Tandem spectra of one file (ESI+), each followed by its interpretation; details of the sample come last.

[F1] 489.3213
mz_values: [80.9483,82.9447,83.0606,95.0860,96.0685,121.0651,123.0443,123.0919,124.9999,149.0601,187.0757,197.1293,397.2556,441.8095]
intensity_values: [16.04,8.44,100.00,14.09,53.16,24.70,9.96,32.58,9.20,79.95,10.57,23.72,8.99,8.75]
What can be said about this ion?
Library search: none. No formula scored well. Low-mass fragments fit 123.0919 C7H11N2+, 123.0443 C7H7O2+, 121.0651 C8H9O+, 95.0860 C7H11+, 83.0606 C4H7N2+. It comes off at 15.1 min.

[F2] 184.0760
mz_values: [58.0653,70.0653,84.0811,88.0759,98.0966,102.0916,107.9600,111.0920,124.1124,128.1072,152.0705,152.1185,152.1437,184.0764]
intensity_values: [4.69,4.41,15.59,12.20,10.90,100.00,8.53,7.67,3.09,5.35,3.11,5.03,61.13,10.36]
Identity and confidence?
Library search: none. No formula scored well. Low-mass fragments fit 111.0920 C6H11N2+, 88.0759 C4H10NO+. It comes off at 15.1 min.

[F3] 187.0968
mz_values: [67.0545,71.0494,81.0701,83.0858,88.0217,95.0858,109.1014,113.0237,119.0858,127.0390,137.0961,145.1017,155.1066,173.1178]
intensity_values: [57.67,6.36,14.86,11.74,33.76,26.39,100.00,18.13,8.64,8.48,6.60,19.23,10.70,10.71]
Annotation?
Likely formula C9H14O4 ([M+H]+, ion C9H15O4+). Confidence 0.88. It comes off at 15.1 min.
Fragment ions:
67.0545 C5H7+
71.0494 C4H7O+
81.0701 C6H9+
83.0858 C6H11+
95.0858 C7H11+ (C2H4O4 lost)
109.1014 C8H13+ (CH2O4 lost)
113.0237 C5H5O3+ (C4H10O lost)
127.0390 C6H7O3+ (C3H8O lost)

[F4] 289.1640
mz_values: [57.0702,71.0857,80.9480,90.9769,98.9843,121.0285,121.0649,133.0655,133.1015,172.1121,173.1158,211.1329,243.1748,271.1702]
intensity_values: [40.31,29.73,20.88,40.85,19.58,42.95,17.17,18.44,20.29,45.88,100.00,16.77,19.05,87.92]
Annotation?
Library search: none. No formula scored well. Low-mass fragments fit 172.1121 C12H14N+, 133.1015 C10H13+, 121.0649 C8H9O+, 71.0857 C5H11+, 57.0702 C4H9+. It comes off at 15.2 min.

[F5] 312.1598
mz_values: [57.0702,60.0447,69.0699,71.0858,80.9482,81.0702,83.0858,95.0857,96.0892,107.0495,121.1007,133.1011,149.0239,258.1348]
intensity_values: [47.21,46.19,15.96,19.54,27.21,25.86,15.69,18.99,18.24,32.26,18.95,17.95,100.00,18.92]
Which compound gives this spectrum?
Ion formula probably C19H22NO3+. A better scan would help confirm this. Confidence 0.83. It comes off at 15.2 min.
Fragment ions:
57.0702 C4H9+
60.0447 C2H6NO+
69.0699 C5H9+
71.0858 C5H11+
81.0702 C6H9+
83.0858 C6H11+
95.0857 C7H11+
107.0495 C7H7O+
121.1007 C9H13+
133.1011 C10H13+
149.0239 C8H5O3+

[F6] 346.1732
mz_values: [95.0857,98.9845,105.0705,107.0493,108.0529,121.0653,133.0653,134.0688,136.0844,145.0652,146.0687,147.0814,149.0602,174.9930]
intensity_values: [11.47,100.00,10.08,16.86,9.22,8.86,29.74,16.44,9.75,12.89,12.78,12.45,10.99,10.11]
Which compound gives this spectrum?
Ion formula probably C20H25O5+. The selected precursor is its M+1 isotope peak. It comes off at 15.3 min.

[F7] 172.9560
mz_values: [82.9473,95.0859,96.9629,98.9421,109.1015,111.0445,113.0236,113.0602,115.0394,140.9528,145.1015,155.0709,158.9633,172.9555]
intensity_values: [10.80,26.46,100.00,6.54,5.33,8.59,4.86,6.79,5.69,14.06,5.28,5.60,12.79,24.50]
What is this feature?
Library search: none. No formula scored well. It comes off at 15.3 min.

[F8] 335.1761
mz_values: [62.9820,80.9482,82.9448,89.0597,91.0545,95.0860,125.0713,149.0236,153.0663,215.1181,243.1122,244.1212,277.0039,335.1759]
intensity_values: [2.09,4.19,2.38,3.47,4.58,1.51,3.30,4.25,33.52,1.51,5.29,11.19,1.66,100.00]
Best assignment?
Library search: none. Tentative formulas, best first: C21H23N2O2+ (64% of fragment height). Top candidate: [M+H]+ of C21H22N2O2. Assuming C21H23N2O2+: main product ions: 215.1181 C13H15N2O+, 153.0663 C7H9N2O2+, 125.0713 C6H9N2O+, 95.0860 C7H11+, 91.0545 C7H7+. It comes off at 15.3 min.

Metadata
Instrument: Q Exactive
Preparation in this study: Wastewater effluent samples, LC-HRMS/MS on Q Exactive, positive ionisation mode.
Material: wastewater effluent
Method: positive mode LC-MS/MS Q Exactive
Title: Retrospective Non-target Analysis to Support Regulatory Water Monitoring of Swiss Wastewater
